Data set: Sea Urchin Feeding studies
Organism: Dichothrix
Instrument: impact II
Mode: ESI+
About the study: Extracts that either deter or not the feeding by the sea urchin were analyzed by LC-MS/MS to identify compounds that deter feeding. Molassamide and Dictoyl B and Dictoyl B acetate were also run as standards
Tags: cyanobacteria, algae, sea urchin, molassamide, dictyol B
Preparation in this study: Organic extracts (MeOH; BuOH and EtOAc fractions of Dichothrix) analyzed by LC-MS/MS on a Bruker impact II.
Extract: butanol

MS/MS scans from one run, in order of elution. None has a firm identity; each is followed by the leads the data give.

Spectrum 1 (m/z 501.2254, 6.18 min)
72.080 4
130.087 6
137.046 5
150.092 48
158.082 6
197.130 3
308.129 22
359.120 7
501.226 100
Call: By mass alone: 158.082 C7H12NO3+, 150.092 C9H12NO+, 130.087 C6H12NO2+, 72.080 C4H10N+.

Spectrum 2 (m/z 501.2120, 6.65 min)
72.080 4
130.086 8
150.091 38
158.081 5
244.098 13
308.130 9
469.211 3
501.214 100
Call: By mass alone: 150.091 C9H12NO+, 130.086 C6H12NO2+, 72.080 C4H10N+.

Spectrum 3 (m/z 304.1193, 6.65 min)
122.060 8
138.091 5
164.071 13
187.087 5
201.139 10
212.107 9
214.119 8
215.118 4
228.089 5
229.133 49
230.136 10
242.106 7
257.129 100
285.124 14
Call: Ion formula probably C16H18NO5+. This ion alone may not settle the call. Some main peaks are unassigned, so the spectrum may be mixed.

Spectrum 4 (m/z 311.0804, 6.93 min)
92.049 24 C6H6N+
108.044 38 C6H6NO+
156.077 50 C6H10N3O2+
163.061 8 C7H7N4O+
245.101 5
311.081 100 precursor
Call: Likely Sulfadimethoxine, COc1cc(NS(=O)(=O)c2ccc(N)cc2)nc(OC)n1 or a close isomer (C12H14N4O4S, [M+H]+). (p = 0.83).
Structure candidates for C12H14N4O4S [M+H]+, most likely first: Sulfadimethoxine, COc1cc(NS(=O)(=O)c2ccc(N)cc2)nc(OC)n1: 48%; Sulfadoxine, COc1ncnc(NS(=O)(=O)c2ccc(N)cc2)c1OC: 17%; sulphamoprine, COc1cc(OC)nc(NS(=O)(=O)c2ccc(N)cc2)n1: 14%; COc1cc(NS(=O)(=O)c2ccc(N)cc2)nc(CO)n1 (in silico): 3%; not listed: 18%

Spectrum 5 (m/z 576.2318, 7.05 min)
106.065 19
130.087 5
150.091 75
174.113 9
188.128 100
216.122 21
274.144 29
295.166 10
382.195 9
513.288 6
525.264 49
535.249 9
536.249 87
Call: By mass alone: 174.113 C8H16NO3+, 130.087 C6H12NO2+, 106.065 C7H8N+.

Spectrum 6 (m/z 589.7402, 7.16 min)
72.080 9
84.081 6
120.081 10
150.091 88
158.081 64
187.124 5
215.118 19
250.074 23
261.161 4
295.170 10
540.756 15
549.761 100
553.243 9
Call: By mass alone: 158.081 C7H12NO3+, 150.091 C9H12NO+, 120.081 C8H10N+, 84.081 C5H10N+, 72.080 C4H10N+.

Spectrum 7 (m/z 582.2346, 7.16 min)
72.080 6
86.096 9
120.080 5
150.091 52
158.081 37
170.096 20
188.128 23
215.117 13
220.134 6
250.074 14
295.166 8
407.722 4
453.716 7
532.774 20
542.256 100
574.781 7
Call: By mass alone: 170.096 C12H12N+, 120.080 C8H10N+, 86.096 C5H12N+, 72.080 C4H10N+.

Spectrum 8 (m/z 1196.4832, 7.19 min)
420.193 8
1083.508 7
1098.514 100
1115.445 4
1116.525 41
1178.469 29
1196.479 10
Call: Mass differences fit H2O to 1178.469, SO3 to 1116.525.
